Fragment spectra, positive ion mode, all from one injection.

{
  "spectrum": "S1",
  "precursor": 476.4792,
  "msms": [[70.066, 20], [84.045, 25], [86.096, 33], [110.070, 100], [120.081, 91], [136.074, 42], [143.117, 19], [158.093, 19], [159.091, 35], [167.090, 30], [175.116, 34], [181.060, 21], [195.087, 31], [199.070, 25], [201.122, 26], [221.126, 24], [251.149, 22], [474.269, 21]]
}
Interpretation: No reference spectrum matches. Formula: undetermined. Small ions: 159.091 C10H11N2+, 110.070 C5H8N3+, 86.096 C5H12N+. Commonly read as 159.091 (tryptophan immonium), 110.070 (histidine immonium), 86.096 (leucine or isoleucine immonium), though other structures fit. Elutes at 222 s.

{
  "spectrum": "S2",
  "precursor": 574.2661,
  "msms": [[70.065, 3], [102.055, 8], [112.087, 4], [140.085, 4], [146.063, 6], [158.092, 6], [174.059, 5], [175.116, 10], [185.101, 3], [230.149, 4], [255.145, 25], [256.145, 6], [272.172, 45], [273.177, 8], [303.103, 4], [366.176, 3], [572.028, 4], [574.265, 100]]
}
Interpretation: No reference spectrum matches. Formula: undetermined. Small ions: 102.055 C4H8NO2+, 70.065 C4H8N+. Elutes at 117 s.

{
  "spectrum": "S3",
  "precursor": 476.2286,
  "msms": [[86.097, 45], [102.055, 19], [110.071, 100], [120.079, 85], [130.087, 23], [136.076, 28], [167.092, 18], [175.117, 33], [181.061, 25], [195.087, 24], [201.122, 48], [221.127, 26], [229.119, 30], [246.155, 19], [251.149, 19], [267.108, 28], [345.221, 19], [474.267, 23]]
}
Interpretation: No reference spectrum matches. Formula: undetermined. Small ions: 136.076 C8H10NO+, 102.055 C4H8NO2+, 86.097 C5H12N+. Commonly read as 136.076 (tyrosine immonium), 86.097 (leucine or isoleucine immonium), though other structures fit. Elutes at 221 s.

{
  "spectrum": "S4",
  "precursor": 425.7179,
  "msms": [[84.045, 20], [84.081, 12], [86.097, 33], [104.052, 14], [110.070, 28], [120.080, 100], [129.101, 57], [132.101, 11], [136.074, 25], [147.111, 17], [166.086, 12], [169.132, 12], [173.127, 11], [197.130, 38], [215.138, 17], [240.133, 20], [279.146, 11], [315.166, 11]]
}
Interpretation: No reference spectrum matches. Formula: undetermined. Small ions: 166.086 C9H12NO2+, 84.081 C5H10N+. Elutes at 190 s.

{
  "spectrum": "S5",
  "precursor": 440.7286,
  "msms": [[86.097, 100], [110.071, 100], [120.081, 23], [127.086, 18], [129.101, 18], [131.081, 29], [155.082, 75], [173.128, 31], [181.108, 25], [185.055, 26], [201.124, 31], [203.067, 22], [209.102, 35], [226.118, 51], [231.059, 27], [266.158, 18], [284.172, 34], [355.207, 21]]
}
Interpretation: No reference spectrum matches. Formula: undetermined. Small ions: 173.128 C8H17N2O2+, 86.097 C5H12N+. Commonly read as 86.097 (leucine or isoleucine immonium), though other structures fit. Elutes at 222 s.

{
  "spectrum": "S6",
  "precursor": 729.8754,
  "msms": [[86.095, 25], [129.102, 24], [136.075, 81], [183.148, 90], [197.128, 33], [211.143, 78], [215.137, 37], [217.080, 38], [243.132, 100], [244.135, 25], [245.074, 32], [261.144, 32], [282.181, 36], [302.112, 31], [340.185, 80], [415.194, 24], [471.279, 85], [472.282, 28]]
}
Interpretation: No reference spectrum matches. Formula: undetermined. Small ions: 86.095 C5H12N+. Commonly read as 86.095 (leucine or isoleucine immonium), though other structures fit. Elutes at 230 s.

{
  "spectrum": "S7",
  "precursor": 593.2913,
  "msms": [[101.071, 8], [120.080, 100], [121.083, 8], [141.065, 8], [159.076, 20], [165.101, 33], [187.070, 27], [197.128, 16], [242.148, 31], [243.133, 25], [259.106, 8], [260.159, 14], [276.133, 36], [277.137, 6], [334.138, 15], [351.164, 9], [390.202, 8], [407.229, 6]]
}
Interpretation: Ion formula probably C27H41N6O9+. (p = 0.55). Elutes at 204 s.

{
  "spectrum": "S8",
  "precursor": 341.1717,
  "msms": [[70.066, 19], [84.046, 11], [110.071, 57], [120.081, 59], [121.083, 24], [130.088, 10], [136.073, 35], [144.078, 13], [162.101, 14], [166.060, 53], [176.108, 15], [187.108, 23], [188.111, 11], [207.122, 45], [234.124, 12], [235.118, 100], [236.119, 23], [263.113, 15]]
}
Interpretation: Ion formula probably C17H21N6O2+. (p = 0.52). Elutes at 84 s.

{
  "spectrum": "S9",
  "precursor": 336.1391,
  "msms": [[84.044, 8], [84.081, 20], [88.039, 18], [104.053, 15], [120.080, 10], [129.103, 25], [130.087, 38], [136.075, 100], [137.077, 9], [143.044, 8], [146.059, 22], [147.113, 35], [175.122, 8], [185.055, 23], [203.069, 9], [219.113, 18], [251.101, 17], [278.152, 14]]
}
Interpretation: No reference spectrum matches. Formula: undetermined. Small ions: 143.044 C5H7N2O3+, 88.039 C3H6NO2+, 84.081 C5H10N+. Commonly read as 84.081 (lysine or pipecolate immonium), though other structures fit. Elutes at 53 s.

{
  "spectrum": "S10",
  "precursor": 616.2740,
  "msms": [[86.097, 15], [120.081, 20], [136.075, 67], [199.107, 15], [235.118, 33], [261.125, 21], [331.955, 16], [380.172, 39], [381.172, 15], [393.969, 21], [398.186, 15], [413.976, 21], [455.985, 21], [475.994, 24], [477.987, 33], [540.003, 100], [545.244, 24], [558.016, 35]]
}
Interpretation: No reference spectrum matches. Formula: undetermined. Small ions: 136.075 C8H10NO+, 86.097 C5H12N+. Commonly read as 136.075 (tyrosine immonium), 86.097 (leucine or isoleucine immonium), though other structures fit. Elutes at 269 s.

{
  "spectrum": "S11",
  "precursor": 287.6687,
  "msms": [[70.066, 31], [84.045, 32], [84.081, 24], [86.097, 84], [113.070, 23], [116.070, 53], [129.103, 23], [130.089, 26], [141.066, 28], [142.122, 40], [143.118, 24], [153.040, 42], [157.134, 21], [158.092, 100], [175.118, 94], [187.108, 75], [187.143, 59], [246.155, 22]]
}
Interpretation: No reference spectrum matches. Formula: undetermined. Small ions: 86.097 C5H12N+, 84.081 C5H10N+. Commonly read as 86.097 (leucine or isoleucine immonium), 84.081 (lysine or pipecolate immonium), though other structures fit. Elutes at 24 s.

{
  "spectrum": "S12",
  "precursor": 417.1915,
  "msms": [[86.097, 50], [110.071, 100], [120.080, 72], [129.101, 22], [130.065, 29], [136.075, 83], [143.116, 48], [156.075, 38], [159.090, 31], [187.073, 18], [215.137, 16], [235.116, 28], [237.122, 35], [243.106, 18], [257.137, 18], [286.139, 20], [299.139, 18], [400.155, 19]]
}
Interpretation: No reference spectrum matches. Formula: undetermined. Small ions: 130.065 C9H8N+, 86.097 C5H12N+. Commonly read as 130.065 (indole methylene), 86.097 (leucine or isoleucine immonium), though other structures fit. Elutes at 205 s.

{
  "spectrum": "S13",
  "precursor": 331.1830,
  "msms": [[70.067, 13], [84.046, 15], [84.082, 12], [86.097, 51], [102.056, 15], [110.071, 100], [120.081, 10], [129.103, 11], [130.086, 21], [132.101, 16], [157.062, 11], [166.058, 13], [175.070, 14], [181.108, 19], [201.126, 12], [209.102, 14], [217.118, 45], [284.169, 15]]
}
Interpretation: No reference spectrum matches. Formula: undetermined. Small ions: 130.086 C6H12NO2+, 110.071 C5H8N3+, 86.097 C5H12N+. Commonly read as 110.071 (histidine immonium), 86.097 (leucine or isoleucine immonium), though other structures fit. Elutes at 70 s.

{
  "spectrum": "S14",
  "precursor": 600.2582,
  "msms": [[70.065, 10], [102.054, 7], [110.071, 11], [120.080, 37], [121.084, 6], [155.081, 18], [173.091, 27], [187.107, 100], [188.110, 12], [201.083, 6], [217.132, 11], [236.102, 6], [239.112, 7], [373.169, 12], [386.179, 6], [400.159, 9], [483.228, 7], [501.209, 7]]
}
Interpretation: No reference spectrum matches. Formula: undetermined. Small ions: 173.091 C7H13N2O3+, 70.065 C4H8N+. Elutes at 250 s.

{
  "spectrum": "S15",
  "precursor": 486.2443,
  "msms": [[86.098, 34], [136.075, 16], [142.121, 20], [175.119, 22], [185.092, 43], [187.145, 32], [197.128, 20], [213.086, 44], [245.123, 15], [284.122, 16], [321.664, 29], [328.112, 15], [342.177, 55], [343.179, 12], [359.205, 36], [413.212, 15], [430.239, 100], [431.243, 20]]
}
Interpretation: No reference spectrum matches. Formula: undetermined. Small ions: 136.075 C8H10NO+. Commonly read as 136.075 (tyrosine immonium), though other structures fit. Elutes at 131 s.

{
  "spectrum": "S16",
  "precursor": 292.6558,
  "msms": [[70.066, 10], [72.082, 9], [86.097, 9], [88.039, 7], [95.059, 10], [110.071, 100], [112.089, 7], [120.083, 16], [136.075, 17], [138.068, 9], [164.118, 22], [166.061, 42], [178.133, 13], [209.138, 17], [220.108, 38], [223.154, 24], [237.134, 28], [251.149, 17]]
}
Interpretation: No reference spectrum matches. Formula: undetermined. Small ions: 88.039 C3H6NO2+. Elutes at 82 s.

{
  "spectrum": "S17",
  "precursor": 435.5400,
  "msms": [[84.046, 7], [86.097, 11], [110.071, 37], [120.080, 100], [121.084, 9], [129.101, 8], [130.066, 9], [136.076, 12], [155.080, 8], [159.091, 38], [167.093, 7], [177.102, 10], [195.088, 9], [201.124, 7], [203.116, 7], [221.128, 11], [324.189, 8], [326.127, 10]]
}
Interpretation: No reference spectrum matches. Formula: undetermined. Small ions: 159.091 C10H11N2+, 136.076 C8H10NO+, 110.071 C5H8N3+. Commonly read as 159.091 (tryptophan immonium), 110.071 (histidine immonium), though other structures fit. Elutes at 208 s.

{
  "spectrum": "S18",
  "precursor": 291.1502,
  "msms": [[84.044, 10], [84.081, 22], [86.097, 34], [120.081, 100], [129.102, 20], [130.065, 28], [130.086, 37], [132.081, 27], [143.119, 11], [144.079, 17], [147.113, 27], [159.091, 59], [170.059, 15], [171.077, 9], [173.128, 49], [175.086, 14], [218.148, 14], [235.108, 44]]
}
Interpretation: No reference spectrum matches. Formula: undetermined. Small ions: 159.091 C10H11N2+, 130.086 C6H12NO2+, 130.065 C9H8N+. Commonly read as 159.091 (tryptophan immonium), 130.065 (indole methylene), though other structures fit. Elutes at 39 s.

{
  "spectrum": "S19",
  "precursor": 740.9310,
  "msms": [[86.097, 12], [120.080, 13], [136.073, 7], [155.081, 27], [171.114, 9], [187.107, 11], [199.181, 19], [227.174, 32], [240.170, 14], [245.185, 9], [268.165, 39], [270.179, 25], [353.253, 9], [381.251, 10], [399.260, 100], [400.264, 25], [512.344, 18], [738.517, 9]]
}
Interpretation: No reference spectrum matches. Formula: undetermined. Elutes at 269 s.

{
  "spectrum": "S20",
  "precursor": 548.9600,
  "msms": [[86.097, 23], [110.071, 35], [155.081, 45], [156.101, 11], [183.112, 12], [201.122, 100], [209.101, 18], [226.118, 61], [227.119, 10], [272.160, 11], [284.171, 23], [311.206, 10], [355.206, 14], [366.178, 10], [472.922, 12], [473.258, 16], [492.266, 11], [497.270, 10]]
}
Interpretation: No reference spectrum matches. Formula: undetermined. Small ions: 156.101 C8H14NO2+, 110.071 C5H8N3+, 86.097 C5H12N+. Commonly read as 110.071 (histidine immonium), 86.097 (leucine or isoleucine immonium), though other structures fit. Elutes at 225 s.

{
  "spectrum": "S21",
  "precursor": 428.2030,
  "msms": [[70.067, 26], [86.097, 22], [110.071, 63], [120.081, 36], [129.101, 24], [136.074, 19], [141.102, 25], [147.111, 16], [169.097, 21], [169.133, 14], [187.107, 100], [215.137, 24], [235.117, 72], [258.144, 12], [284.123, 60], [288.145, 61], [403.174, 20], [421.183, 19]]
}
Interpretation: Ion formula probably C17H35NO9P+. The call may need more than this one scan. Elutes at 157 s.

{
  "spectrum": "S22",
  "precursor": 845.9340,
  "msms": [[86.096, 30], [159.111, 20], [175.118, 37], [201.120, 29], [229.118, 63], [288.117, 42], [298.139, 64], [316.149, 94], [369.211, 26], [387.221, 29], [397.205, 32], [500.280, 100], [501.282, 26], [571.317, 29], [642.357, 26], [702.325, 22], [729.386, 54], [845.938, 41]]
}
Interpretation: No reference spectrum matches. Formula: undetermined. Small ions: 86.096 C5H12N+. Commonly read as 86.096 (leucine or isoleucine immonium), though other structures fit. Elutes at 231 s.

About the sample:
Species: Mus musculus
MS platform: impact
Sample: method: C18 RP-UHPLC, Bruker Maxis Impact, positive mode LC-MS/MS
